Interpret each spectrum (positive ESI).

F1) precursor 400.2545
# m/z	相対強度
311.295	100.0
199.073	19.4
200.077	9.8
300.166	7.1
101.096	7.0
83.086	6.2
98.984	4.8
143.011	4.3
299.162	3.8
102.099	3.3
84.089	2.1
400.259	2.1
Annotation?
Composition C18H40O7P+; not identified further. What was isolated is the M+1 isotope of that ion. Eluted at 10.4 min.

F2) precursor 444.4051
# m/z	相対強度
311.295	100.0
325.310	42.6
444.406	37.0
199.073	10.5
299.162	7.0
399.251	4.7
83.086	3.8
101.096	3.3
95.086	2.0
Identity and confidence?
Ion formula probably C26H54NO4+. (p = 0.68). Eluted at 10.5 min.
Peak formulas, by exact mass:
- m/z 444.406 C26H54NO4+ precursor
- m/z 325.310 C21H41O2+
- m/z 311.295 C20H39O2+

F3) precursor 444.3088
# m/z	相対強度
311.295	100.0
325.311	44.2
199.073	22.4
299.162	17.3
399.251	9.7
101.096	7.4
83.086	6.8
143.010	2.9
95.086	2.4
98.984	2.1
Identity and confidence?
Ion formula probably C20H47NO7P+. A better scan would help confirm this. Eluted at 10.4 min.

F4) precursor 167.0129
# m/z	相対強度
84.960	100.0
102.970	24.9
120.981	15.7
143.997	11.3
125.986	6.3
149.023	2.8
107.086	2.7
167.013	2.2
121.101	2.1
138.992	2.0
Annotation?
Reads as inorganic or metal-containing ion. (p = 0.80). Eluted at 9.9 min.

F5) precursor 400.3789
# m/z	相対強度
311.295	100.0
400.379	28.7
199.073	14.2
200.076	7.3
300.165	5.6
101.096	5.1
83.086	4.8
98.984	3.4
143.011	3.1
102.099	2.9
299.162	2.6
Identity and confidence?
[M]+ of C24H50NO3; a weak lead is 2-hydroxyethyl-dimethyl-(2-octadecanoyloxyethyl)azanium, CCCCCCCCCCCCCCCCCC(=O)OCC[N+](C)(C)CCO or something close to it. (p = 0.53). Eluted at 10.4 min.
Peak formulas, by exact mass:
- m/z 400.379 C24H50NO3+ precursor
- m/z 311.295 C20H39O2+
- m/z 101.096 C6H13O+
- m/z 83.086 C6H11+
Candidates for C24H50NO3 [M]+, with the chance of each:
- 2-hydroxyethyl-dimethyl-(2-octadecanoyloxyethyl)azanium, CCCCCCCCCCCCCCCCCC(=O)OCC[N+](C)(C)CCO, p=0.53
- not listed, p=0.47

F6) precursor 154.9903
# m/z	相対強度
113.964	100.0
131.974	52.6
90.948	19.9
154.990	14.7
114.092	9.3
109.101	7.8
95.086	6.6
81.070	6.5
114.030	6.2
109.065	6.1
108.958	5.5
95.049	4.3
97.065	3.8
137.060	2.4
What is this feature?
Likely iron adduct ion: FeC4H7N2O+. (p = 0.92). Eluted at 10.0 min.

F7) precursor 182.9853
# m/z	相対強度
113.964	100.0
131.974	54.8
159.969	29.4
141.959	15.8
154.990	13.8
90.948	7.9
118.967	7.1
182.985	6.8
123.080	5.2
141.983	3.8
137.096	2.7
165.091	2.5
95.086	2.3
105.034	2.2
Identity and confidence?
Reads as inorganic or metal-containing ion. A better scan would help confirm this. (p = 0.78). Eluted at 10.1 min.

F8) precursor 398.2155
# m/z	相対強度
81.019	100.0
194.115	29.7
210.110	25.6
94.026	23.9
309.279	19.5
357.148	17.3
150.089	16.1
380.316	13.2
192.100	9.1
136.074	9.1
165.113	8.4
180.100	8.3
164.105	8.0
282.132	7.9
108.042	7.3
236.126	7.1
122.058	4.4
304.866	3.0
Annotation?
Ion formula probably C18H33NNaO7+. This ion alone may not settle the call. (p = 0.63). Eluted at 10.2 min.
Peak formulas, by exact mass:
- m/z 282.132 C12H21NNaO5+
- m/z 236.126 C11H19NNaO3+
- m/z 210.110 C9H17NNaO3+
- m/z 194.115 C9H17NNaO2+
- m/z 192.100 C9H15NNaO2+
- m/z 180.100 C8H15NNaO2+
- m/z 165.113 C7H17O4+
- m/z 164.105 C8H15NNaO+
- m/z 150.089 C7H13NNaO+
- m/z 136.074 C6H11NNaO+
- m/z 122.058 C5H9NNaO+
- m/z 108.042 C4H7NNaO+
- m/z 94.026 C3H5NNaO+
- m/z 81.019 CH5O4+

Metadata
MS platform: Q Exactive
Run type: pooled QC
Project: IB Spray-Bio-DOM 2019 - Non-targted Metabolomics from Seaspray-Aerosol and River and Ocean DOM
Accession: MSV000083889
